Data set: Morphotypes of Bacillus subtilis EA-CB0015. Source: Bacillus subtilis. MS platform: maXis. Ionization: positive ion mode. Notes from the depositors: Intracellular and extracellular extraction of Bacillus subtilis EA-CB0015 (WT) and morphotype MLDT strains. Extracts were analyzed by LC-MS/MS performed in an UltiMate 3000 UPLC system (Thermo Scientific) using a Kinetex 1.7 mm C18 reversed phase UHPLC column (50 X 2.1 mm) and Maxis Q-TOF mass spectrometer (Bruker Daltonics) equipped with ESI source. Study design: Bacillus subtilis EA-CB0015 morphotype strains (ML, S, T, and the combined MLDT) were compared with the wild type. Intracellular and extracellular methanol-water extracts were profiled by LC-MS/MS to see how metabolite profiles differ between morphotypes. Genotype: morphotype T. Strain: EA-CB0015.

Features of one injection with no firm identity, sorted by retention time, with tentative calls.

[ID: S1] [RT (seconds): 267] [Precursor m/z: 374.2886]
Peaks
- 338.2704:11% C20H36NO3+ (2 H2O lost)
- 328.1857:9%
- 316.9469:6%
- 310.2736:6% C19H36NO2+ (CH2O2 + H2O lost)
- 309.1712:12%
- 293.0085:7%
- 288.1899:6%
- 266.0987:6%
- 265.9397:8%
- 261.1965:6%
- 254.9315:9%
- 237.2198:9%
- 217.1506:6%
- 165.0412:6%
- 161.1344:6%
- 154.0932:7%
- 121.0667:7%
- 120.0659:100% C4H10NO3+
- 109.1016:11% C8H13+
- 106.0305:6% C6H4NO+
- 103.0611:9%
- 102.0551:33% C4H8NO2+
Best ion formula, uncertain: C20H40NO5+. Likely class: Carboxylic acids and derivatives.

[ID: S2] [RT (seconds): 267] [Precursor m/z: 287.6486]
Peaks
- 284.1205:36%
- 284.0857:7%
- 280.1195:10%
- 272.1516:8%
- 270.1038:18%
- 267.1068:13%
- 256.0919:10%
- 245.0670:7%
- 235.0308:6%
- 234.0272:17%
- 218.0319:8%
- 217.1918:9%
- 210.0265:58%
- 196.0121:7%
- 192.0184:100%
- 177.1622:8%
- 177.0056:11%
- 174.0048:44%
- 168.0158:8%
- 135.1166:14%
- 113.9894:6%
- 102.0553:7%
No confident formula. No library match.

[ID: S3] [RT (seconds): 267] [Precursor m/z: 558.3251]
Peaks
- 558.3254:100% C26H49NNaO10+ precursor
- 541.3141:8%
- 540.3207:13% C26H47NNaO9+ (H2O lost)
- 531.2812:3%
- 530.2663:15%
- 514.2890:4%
- 498.3318:6%
- 497.3241:19%
- 496.3261:60% C25H47NNaO7+ (CH2O3 lost)
- 458.2823:6%
- 457.2769:12%
- 439.2711:20%
- 438.2883:4% C24H40NO6+
- 396.2718:13% C20H39NNaO5+
- 378.2603:5% C20H37NNaO4+
- 376.2769:4%
- 368.2126:4%
- 350.1996:4%
- 342.2250:3% C16H33NNaO5+
- 334.2660:7%
- 142.0473:6% C4H9NNaO3+
- 120.0673:6% C4H10NO3+
Best ion formula, uncertain: C26H49NNaO10+. This ion alone may not settle the call.

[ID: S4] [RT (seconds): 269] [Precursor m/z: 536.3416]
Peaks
- 378.9541:4%
- 357.2773:13% C24H37O2+
- 357.2366:4%
- 356.2794:46% C20H38NO4+
- 338.2691:9% C20H36NO3+
- 336.9249:4%
- 330.1959:4%
- 310.2798:5%
- 268.1599:3%
- 263.1251:3%
- 238.2211:4%
- 237.2209:11% C16H29O+
- 219.2127:7% C16H27+
- 178.8974:4%
- 137.1343:5% C10H17+
- 135.1205:8%
- 122.0708:5%
- 120.0658:100% C4H10NO3+
- 120.0357:4%
- 109.1007:5% C8H13+
- 106.0516:5% C3H8NO3+
- 102.0570:28%
Ion C26H50NO10+, likely [M+H]+ of C26H49NO10; structure open.

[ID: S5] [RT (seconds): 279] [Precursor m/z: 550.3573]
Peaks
- 548.0342:3%
- 426.1393:4%
- 372.2127:3%
- 371.2920:9%
- 371.2453:4%
- 370.8816:3%
- 370.2935:35% C21H40NO4+
- 353.2476:3%
- 352.2857:7% C21H38NO3+
- 340.8978:3%
- 324.2854:4%
- 323.1469:5%
- 303.1360:4%
- 297.1704:3%
- 251.2397:6% C17H31O+
- 241.0610:3%
- 184.9903:4%
- 170.0835:4%
- 138.1113:4%
- 123.1199:4%
- 120.0661:100% C4H10NO3+
- 102.0564:13% C4H8NO2+
Ion C27H52NO10+, likely [M+H]+ of C27H51NO10; structure open.

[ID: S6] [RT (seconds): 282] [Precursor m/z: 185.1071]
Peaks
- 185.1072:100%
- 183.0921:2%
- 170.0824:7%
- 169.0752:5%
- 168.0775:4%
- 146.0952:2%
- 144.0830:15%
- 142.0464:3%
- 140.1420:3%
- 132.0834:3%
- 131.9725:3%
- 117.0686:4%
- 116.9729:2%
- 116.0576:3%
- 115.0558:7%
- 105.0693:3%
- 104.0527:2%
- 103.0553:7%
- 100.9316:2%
Ion formula C12H13N2+; adduct and structure open.

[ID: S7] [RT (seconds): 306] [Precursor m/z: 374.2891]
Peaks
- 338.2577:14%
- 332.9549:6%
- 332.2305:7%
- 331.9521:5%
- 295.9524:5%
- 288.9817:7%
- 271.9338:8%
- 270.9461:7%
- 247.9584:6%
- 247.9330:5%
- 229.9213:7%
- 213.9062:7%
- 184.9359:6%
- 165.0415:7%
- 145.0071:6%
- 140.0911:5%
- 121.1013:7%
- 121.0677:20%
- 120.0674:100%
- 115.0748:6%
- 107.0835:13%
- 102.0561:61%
Ion C20H40NO5+, likely [M+H]+ of C20H39NO5; structure open. Much of the strong signal is not assigned to this ion.

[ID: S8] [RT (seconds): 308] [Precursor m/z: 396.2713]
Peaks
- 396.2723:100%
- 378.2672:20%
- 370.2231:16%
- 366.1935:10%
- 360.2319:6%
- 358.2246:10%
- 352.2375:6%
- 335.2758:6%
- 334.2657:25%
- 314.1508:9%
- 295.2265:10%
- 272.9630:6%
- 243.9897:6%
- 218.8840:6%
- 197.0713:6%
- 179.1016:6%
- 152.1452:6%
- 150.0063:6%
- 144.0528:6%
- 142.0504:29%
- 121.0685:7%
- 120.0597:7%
Best ion formula, uncertain: C20H39NNaO5+.

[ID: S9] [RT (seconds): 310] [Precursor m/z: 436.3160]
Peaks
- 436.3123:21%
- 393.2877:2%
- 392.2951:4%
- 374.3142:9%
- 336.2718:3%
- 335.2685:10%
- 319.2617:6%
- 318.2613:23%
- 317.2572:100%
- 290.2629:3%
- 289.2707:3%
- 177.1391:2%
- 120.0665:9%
Formula candidates: C24H42N3O4+ (score 0.65, explains 80%). The first would be C24H41N3O4 as [M+H]+. Assuming C24H42N3O4+: fragment formulas: 392.2951 C22H38N3O3+, 335.2685 C20H35N2O2+, 120.0665 C4H10NO3+. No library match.

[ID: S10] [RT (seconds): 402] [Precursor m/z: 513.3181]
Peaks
- 343.3031:3%
- 342.3084:32%
- 342.2395:3%
- 341.3044:100% C21H41O3+
- 286.2816:4%
- 283.0219:3%
- 256.2561:3%
- 236.9897:2%
- 217.7989:3%
- 177.0440:5%
- 175.0244:2%
- 173.0202:10% C3H10O6P+
- 167.1355:3%
- 155.0093:22%
- 143.1048:2%
- 137.1329:3%
- 117.0974:3%
- 117.0615:3%
- 109.1001:5% C8H13+
- 98.9839:17% H4O4P+
- 95.0910:3%
Probably LPG 18:0, C24H49O9P, as [M+H]+.

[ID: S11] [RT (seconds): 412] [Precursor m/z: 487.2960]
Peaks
- 487.2961:3% C29H44O4P+ precursor
- 482.9681:2%
- 431.2306:9%
- 393.1755:3%
- 377.1896:4%
- 376.1716:17%
- 375.1723:77% C21H28O4P+
- 375.1207:8%
- 374.9950:2%
- 320.1163:17%
- 319.1083:100% C17H20O4P+
- 265.0583:4%
- 264.0486:14%
- 263.0453:67% C13H12O4P+
- 158.9698:2%
[M+H]+ of C29H43O4P; best candidate, uncertain: CC(C)(C)c1cc2c(c(C(C)(C)C)c1)OP(=O)(O)Oc1c(cc(C(C)(C)C)cc1C(C)(C)C)C2. Likely class: Organic phosphoric acids and derivatives.
Candidates for C29H43O4P [M+H]+, with the chance of each: CC(C)(C)c1cc2c(c(C(C)(C)C)c1)OP(=O)(O)Oc1c(cc(C(C)(C)C)cc1C(C)(C)C)C2 (52%); CC(C)(C)c1ccc2c(C(C)(C)C)c1Cc1c(C(C)(C)C)ccc(c1C(C)(C)C)OP(=O)(O)O2 (4%); COP1(=O)Oc2c(cc(C(C)(C)C)cc2C(C)(C)C)-c2cc(C(C)(C)C)cc(C(C)(C)C)c2O1 (4%); CC(C)(C)c1cc2c(c(C(C)(C)C)c1)Cc1c(cc(C(C)(C)C)cc1C(C)(C)C)OP(=O)(O)O2 (4%); something else (36%)

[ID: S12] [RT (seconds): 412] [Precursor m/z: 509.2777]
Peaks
- 509.2768:100% C29H43NaO4P+ precursor
- 454.2270:6%
- 453.2208:18% C25H35NaO4P+ (C4H8 lost)
- 320.2497:4%
- 235.9140:6%
- 223.1346:4%
- 173.9648:4%
- 147.1149:5%
- 135.0145:6%
[M+Na]+ of C29H43O4P; best candidate, uncertain: CC(C)(C)c1cc2c(c(C(C)(C)C)c1)OP(=O)(O)Oc1c(cc(C(C)(C)C)cc1C(C)(C)C)C2. This ion alone may not settle the call.

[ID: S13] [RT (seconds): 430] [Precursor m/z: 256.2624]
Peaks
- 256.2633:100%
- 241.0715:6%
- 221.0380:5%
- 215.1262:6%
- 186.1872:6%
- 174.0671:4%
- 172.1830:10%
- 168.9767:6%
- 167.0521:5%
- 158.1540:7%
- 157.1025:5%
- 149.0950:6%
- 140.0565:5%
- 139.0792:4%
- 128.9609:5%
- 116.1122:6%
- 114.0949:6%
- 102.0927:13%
Best ion formula, uncertain: C16H34NO+.

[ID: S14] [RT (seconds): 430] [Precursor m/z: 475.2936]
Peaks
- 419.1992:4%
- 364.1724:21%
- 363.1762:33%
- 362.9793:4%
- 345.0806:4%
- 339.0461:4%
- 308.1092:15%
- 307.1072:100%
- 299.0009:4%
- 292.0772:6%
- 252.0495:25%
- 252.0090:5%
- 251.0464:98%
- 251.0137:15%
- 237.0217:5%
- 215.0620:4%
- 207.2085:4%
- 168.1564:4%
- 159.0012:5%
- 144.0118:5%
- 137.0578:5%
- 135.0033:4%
Ion formula C28H44O4P+; adduct and structure open. A better scan would help confirm this.

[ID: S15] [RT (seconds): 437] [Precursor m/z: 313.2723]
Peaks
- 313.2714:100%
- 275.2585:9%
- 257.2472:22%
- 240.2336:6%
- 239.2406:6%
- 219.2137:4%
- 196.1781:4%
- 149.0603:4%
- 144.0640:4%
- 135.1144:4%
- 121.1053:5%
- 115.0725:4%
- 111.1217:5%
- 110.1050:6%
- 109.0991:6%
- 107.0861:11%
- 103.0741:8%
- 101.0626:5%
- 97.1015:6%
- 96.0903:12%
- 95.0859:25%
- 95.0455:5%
Small ions: 107.0861 C8H11+, 97.1015 C7H13+, 95.0859 C7H11+. No confident formula. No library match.

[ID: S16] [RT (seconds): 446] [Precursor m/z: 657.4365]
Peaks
- 527.2946:17%
- 489.2421:5%
- 472.2294:6%
- 471.2357:7% C27H35O7+
- 433.1754:11%
- 416.1698:4%
- 415.1754:19% C23H27O7+
- 341.1878:5% C25H25O+
- 330.2397:4%
- 324.1882:17%
- 323.1830:80% C25H23+
- 285.1349:5% C14H21O6+
- 268.1244:12%
- 267.1213:100% C14H19O5+
- 260.1747:9%
- 259.1679:18% C17H23O2+
- 219.1755:18% C15H23O+
- 172.0871:5%
- 163.1128:33% C11H15O+
- 149.0609:18% C9H9O2+
- 121.1008:6% C9H13+
- 105.0713:4% C8H9+
[M+H]+ of C39H60O8; best candidate, uncertain: CC(C)(C)c1cc(CCC(=O)OCC(CO)(CO)COC(=O)CCc2cc(C(C)(C)C)c(O)c(C(C)(C)C)c2)cc(C(C)(C)C)c1O. Likely class: Benzene and substituted derivatives.
Candidates for C39H60O8 [M+H]+, with the chance of each: CC(C)(C)c1cc(CCC(=O)OCC(CO)(CO)COC(=O)CCc2cc(C(C)(C)C)c(O)c(C(C)(C)C)c2)cc(C(C)(C)C)c1O (61%); CC(C)(C)c1cc(CCC(=O)OCC(C)(COC(=O)CCc2cc(C(C)(C)C)c(O)c(C(C)(C)C)c2)C(O)O)cc(C(C)(C)C)c1O (7%); something else (32%)

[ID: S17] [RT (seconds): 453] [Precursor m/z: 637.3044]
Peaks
- 637.2998:11% C33H51O8P2+ precursor
- 583.2506:8%
- 582.2447:22%
- 581.2416:80% C29H43O8P2+ (C4H8 lost)
- 546.7170:5%
- 527.1776:11%
- 526.1787:8%
- 525.1844:51% C25H35O8P2+
- 469.1188:9% C21H27O8P2+
- 469.0838:5%
- 413.0576:5% C17H19O8P2+
- 394.0788:10%
- 393.0850:72% C15H23O8P2+
- 338.0413:11%
- 337.0240:100%
- 295.1110:8%
- 240.0522:5%
- 227.0432:7%
- 185.1556:6% C11H21O2+
- 148.1339:5%
- 147.1170:31% C11H15+
- 142.8965:5%
Best ion formula, uncertain: C33H51O8P2+.
Candidates for C33H50O8P2 [M+H]+, with the chance of each: CC(C)(C)c1ccc(OP2(=O)OCC3(CO2)COP(=O)(Oc2ccc(C(C)(C)C)cc2C(C)(C)C)OC3)c(C(C)(C)C)c1 (47%); something else (53%)

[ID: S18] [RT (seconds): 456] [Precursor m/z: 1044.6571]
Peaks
- 1044.6631:100% C52H91N7NaO13+ precursor
- 707.4257:5%
- 580.6317:5% C36H78N5+
- 551.4941:7%
- 371.3094:6%
- 355.2194:6%
- 258.9464:5% C4N2NaO10+
- 184.8870:8%
- 140.0767:6%
Ion formula C52H91N7NaO13+; adduct and structure open. Likely class: Peptidomimetics. A better scan would help confirm this.

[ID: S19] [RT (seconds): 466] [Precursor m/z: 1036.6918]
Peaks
- 1036.6915:51% C53H94N7O13+ precursor
- 687.4504:19%
- 686.4508:34%
- 685.4468:100%
- 596.4479:41%
- 572.3583:24%
- 554.3599:34%
- 483.3452:30%
- 465.3330:33%
- 442.2707:21%
- 441.2712:49%
- 370.2587:45%
- 360.2141:34%
- 352.2502:62%
- 342.1991:24%
- 328.1876:45%
- 326.2387:26% C12H32N5O5+
- 245.1863:25% C12H25N2O3+
- 229.1204:39%
- 227.1757:39% C12H23N2O2+
- 201.1260:26%
- 199.1807:39% C11H23N2O+
Ion C53H94N7O13+, likely [M+H]+ of C53H93N7O13; structure open.
Candidates for C53H93N7O13 [M+H]+, with the chance of each: Surfactin C, CC(C)CCCCCCCCCC1CC(O)=NC(CCC(=O)O)C(O)=NC(CC(C)C)C(O)=NC(CC(C)C)C(O)=NC(C(C)C)C(O)=NC(CC(=O)O)C(O)=NC(CC(C)C)C(O)=NC(CC(C)C)C(=O)O1 (11%); CCCCCCCCCCCCC1CC(=O)NC(CCC(=O)O)C(=O)NC(CC(C)C)C(=O)NC(CC(C)C)C(=O)NC(C(C)C)C(=O)NC(CC(=O)O)C(=O)NC(CC(C)C)C(=O)NC(CC(C)C)C(=O)O1 (11%); CCC(C)CCCCCCCCC1CC(O)=NC(CCC(=O)O)C(O)=NC(CC(C)C)C(O)=NC(CC(C)C)C(O)=NC(C(C)C)C(O)=NC(CC(=O)O)C(O)=NC(CC(C)C)C(O)=NC(CC(C)C)C(=O)O1 (6%); CC(C)CCCCCCCCCCC1OC(=O)C(CC(C)C)NC(=O)C(CC(C)C)NC(=O)C(CC(=O)O)NC(=O)C(C(C)C)NC(=O)C(CC(C)C)NC(=O)C(CC(C)C)NC(=O)C(CCC(=O)O)NC1=O (4%); something else (68%)

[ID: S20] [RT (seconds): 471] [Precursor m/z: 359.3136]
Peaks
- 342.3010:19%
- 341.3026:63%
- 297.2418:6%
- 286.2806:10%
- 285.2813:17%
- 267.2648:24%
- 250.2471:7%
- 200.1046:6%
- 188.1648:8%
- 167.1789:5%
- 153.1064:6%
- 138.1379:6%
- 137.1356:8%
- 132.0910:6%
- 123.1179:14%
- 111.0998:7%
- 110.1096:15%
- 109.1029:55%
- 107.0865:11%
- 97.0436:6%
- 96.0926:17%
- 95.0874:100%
Ion formula C21H43O4+; adduct and structure open.

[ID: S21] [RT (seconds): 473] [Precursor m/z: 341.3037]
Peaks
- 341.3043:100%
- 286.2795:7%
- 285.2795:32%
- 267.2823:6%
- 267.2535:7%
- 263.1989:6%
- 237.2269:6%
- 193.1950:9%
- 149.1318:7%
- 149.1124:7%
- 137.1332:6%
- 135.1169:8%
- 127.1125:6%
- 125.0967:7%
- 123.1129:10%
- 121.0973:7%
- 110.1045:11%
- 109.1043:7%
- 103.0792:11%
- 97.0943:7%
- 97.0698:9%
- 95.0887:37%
Ion formula C21H41O3+; adduct and structure open. A better scan would help confirm this.

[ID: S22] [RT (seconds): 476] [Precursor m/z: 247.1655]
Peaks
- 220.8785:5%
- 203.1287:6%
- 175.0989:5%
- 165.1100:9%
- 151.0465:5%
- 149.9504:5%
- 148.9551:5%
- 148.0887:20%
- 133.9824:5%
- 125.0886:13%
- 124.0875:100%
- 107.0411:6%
The ion at 124.0875 would be the monomer if this is a proton-bound dimer. Formula candidates: C11H23N2O4+ (score 0.14, explains 49%). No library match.
